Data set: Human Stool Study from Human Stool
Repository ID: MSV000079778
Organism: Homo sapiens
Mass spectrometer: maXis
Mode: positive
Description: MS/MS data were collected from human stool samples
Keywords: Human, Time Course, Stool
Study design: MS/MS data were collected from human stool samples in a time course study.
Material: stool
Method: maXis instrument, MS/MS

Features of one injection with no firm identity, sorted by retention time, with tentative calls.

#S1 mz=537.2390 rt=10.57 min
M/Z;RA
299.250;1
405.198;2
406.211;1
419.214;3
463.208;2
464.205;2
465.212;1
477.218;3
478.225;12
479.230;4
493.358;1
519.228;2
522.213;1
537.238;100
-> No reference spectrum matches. No confident formula. Neutral losses: H2O to 519.228, C2H4O2 to 477.218, C5H8O4 to 405.198.

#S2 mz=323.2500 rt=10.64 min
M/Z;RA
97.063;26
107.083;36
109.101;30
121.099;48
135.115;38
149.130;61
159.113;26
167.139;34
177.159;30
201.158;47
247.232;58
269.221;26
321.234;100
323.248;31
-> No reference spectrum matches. No confident formula. Neutral losses: 3 H2O to 269.221.

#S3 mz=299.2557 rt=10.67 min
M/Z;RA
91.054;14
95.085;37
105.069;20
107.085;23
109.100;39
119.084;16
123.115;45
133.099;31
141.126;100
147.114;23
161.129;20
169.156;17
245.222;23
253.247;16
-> Best ion formula, uncertain: C18H35O3+. This scan alone may not settle the call.

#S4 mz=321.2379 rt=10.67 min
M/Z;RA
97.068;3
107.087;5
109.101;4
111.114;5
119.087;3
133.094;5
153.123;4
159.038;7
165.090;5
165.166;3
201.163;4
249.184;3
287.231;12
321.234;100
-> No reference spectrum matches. No confident formula. Fragments with one fitting formula: 107.087 C8H11+.

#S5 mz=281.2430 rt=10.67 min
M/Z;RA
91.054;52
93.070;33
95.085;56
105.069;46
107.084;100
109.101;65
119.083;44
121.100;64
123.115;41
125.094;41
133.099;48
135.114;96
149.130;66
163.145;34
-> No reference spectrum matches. No confident formula.

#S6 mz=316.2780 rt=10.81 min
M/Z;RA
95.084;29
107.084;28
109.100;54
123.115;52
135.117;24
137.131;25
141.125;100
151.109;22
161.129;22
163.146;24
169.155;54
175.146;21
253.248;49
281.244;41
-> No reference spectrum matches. No confident formula. Neutral losses: H2O + NH3 to 281.244.

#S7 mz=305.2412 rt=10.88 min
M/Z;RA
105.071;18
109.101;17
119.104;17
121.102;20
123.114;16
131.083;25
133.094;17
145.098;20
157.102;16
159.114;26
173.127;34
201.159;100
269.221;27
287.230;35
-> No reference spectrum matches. Candidate ion formulas, none certain: C15H33N2O4+ (83% of fragment height). Top candidate: [M+H]+ of C15H32N2O4. Assuming C15H33N2O4+: assigned ions: 287.230 C15H31N2O3+, 269.221 C15H29N2O2+, 201.159 C10H21N2O2+, 173.127 C8H17N2O2+, 159.114 C7H15N2O2+, 157.102 C12H13+, 145.098 C6H13N2O2+, 131.083 C5H11N2O2+, 121.102 C9H13+, 109.101 C8H13+, 105.071 C8H9+. Neutral losses: H2O to 287.230, 2 H2O to 269.221.

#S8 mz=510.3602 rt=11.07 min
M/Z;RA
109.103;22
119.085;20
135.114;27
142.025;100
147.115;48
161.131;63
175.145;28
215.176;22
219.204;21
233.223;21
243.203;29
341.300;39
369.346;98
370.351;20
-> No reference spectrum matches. No confident formula. Fragments with one fitting formula: 109.103 C8H13+.

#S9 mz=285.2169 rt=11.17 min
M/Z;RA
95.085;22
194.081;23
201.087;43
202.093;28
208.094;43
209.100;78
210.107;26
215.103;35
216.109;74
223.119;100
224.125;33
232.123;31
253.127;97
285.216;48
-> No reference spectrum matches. No confident formula.

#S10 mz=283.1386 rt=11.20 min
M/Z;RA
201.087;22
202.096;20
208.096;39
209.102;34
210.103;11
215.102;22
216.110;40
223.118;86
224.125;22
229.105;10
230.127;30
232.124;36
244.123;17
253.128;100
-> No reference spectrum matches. No confident formula. Neutral losses: CH2O to 253.128, C2H4O2 to 223.118.

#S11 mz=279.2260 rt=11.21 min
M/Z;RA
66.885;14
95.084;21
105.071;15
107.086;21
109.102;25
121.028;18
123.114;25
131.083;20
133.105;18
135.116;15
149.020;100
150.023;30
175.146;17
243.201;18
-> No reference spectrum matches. No confident formula.

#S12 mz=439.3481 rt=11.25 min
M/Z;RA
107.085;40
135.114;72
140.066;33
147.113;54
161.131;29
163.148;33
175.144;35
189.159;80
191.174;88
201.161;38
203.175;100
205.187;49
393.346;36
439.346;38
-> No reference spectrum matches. Candidate ion formulas, none certain: C25H47N2O4+ (90% of fragment height). Neutral losses: CH2O2 to 393.346.

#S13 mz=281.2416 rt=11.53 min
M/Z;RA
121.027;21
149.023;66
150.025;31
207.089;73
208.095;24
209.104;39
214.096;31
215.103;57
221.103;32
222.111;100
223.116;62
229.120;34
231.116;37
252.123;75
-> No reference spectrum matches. No confident formula.

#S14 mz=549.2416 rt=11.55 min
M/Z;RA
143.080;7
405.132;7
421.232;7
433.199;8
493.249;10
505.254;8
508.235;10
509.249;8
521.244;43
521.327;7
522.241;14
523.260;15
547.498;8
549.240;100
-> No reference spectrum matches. No confident formula. Neutral losses: CO to 521.244, CO2 to 505.254.

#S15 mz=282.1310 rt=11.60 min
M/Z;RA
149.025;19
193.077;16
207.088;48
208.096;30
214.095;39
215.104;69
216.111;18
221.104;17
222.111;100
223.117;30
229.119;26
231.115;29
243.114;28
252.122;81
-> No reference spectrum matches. No confident formula. Neutral losses: CH2O to 252.122, C2H4O2 to 222.111.

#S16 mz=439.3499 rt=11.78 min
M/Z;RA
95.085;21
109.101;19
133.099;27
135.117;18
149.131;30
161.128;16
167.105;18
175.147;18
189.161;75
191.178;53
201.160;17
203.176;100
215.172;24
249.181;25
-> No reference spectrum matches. Candidate ion formulas, none certain: C25H47N2O4+ (78% of fragment height).

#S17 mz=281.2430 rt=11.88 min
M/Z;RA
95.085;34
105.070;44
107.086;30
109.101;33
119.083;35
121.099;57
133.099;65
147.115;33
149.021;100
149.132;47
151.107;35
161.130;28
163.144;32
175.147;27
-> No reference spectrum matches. No confident formula.

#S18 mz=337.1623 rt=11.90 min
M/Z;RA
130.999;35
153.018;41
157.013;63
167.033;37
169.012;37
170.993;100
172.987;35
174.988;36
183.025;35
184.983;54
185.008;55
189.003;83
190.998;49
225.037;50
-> Reads as metal adduct ion. (p = 0.62)

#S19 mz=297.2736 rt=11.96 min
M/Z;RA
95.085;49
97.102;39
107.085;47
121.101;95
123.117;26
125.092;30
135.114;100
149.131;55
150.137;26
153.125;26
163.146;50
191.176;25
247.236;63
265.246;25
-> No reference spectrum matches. No confident formula. Neutral losses: CH4O to 265.246. Fragments with one fitting formula: 97.102 C7H13+.

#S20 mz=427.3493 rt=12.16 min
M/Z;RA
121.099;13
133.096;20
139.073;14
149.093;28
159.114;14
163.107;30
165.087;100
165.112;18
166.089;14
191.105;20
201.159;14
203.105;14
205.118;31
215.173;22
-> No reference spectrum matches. Candidate ion formulas, none certain: C24H47N2O4+ (74% of fragment height).

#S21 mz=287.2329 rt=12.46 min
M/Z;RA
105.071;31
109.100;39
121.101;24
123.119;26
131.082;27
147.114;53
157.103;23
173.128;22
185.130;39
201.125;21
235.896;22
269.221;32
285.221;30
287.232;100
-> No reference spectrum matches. Candidate ion formulas, none certain: C15H31N2O3+ (72% of fragment height). Neutral losses: H2O to 269.221.

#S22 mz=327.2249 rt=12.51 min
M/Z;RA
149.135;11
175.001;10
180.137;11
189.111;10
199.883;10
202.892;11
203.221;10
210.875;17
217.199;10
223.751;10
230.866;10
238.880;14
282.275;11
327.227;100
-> Best ion formula, uncertain: C20H32NaO2+. This scan alone may not settle the call. Some main peaks are unassigned, so the spectrum may be mixed.

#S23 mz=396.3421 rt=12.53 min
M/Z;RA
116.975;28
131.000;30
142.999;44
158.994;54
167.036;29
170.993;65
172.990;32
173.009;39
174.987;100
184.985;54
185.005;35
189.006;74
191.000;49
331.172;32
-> Best ion formula, uncertain: C24H46NO3+. Some main peaks are unassigned, so the spectrum may be mixed.

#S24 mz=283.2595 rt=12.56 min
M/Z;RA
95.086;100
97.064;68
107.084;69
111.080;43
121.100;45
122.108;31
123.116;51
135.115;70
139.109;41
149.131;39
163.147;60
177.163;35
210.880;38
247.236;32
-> The ion is C18H35O2+. This scan alone may not settle the call. (p = 0.91).
Structure candidates for C18H34O2 [M+H]+, most likely first: CC(CCCC(C)(C)O)C1CCC2C(O)CCCC12C 6% | 2-methylpropyl tetradec-7-enoate, CCCCCCC=CCCCCCC(=O)OCC(C)C 3% | other 91%
Annotated peaks: 95.086 = C7H11+ | 97.064 = C6H9O+ | 107.084 = C8H11+ | 111.080 = C7H11O+ | 121.100 = C9H13+ | 123.116 = C9H15+ | 149.131 = C11H17+

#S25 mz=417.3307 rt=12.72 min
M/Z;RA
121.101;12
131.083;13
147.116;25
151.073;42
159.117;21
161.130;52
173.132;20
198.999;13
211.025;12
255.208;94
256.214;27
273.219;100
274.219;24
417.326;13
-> Tentatively Tigogenin, CC1CCC2(OC1)OC1CC3C4CCC5CC(O)CCC5(C)C4CCC3(C)C1C2C or a related isomer (C27H44O3, [M+H]+). This scan alone may not settle the call. (p = 0.52).
Structure candidates for C27H44O3 [M+H]+, most likely first: Tigogenin, CC1CCC2(OC1)OC1CC3C4CCC5CC(O)CCC5(C)C4CCC3(C)C1C2C 20% | CC1CCC2(OC1)OC1CC3C4CCC5CCC(O)CC5(C)C4CCC3(C)C1C2C 10% | CC1=C(CCC(C)CO)OC2CC3C4CCC5CC(O)CCC5(C)C4CCC3(C)C12 9% | CC1CCC2(OC1)OC1CC3C4CCC5CCCCC5(C)C4CC(O)C3(C)C1C2C 4% | other 57%
Annotated peaks: 121.101 = C9H13+ | 147.116 = C11H15+ | 159.117 = C12H15+ | 173.132 = C13H17+ | 255.208 = C19H27+ | 273.219 = C19H29O+

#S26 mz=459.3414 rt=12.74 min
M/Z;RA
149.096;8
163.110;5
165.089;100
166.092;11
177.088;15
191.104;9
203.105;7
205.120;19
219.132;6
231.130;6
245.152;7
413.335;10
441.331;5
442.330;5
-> The ion is C29H47O4+. This scan alone may not settle the call. (p = 0.94).
Annotated peaks: 149.096 = C10H13O+ | 163.110 = C11H15O+ | 165.089 = C10H13O2+ | 203.105 = C13H15O2+ | 205.120 = C13H17O2+ | 245.152 = C16H21O2+

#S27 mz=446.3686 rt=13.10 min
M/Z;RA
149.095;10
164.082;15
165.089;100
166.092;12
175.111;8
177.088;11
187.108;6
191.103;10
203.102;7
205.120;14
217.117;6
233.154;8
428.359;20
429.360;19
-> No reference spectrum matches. Candidate ion formulas, none certain: C27H48N3O2+ (70% of fragment height). Neutral losses: H2O to 428.359.

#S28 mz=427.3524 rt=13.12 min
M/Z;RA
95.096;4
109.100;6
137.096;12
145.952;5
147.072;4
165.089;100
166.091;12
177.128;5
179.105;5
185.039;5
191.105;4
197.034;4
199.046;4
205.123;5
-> Likely formula C29H46O2 ([M+H]+, ion C29H47O2+). This scan alone may not settle the call. (p = 0.77).
Structure candidates for C29H46O2 [M+H]+, most likely first: CC(C)=CCCC(C)=CCCC(C)CCCC1(C)CCc2c(C)c(O)c(C)c(C)c2O1 6% | Cc1c(C)c2c(c(C)c1O)CCC(C)(CCCC(C)CC=CC(C)C=CCC(C)C)O2 6% | other 88%
Annotated peaks: 109.100 = C8H13+ | 137.096 = C9H13O+ | 165.089 = C10H13O2+ | 177.128 = C12H17O+ | 179.105 = C11H15O2+ | 191.105 = C12H15O2+ | 205.123 = C13H17O2+

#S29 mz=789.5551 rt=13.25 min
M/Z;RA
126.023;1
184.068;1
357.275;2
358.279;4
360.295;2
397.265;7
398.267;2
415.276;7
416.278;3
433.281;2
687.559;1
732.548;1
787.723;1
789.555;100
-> Best ion formula, uncertain: C48H78NaO7+. This scan alone may not settle the call.
